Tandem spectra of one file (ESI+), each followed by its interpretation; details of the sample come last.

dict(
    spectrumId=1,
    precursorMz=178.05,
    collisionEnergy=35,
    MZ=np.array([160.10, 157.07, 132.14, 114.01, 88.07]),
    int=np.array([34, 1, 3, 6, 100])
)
Best ion formula, uncertain: C6H12NO3S+. This scan alone may not settle the call. tR 538 s.

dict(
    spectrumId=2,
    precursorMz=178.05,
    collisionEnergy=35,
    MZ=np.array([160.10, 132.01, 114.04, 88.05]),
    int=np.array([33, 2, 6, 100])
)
Best ion formula, uncertain: C6H12NO3S+. This scan alone may not settle the call. The spectrum may be mixed. tR 539 s.
Candidates for C6H11NO3S [M+H]+, with the chance of each: 5-methyl-1-oxido-1,4-thiazinan-1-ium-3-carboxylic acid, CC1C[S+]([O-])CC(C(=O)O)N1, p=11%; 5-methyl-1-oxo-1,4-thiazinane-2-carboxylic acid, CC1C[S+]([O-])C(C(=O)O)CN1, p=6%; other, p=83%

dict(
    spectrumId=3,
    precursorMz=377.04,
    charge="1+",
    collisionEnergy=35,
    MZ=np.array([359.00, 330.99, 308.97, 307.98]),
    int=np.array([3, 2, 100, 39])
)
Reads as inorganic or metal-containing ion. This scan alone may not settle the call. tR 541 s.

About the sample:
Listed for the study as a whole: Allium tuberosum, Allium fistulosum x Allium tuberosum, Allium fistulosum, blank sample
Instrument: LTQ-FT (Thermo Fisher Scientific)
Sample metadata: cultivar: Nissatonegi; tissue: leaf; organism: Allium fistulosum
Title: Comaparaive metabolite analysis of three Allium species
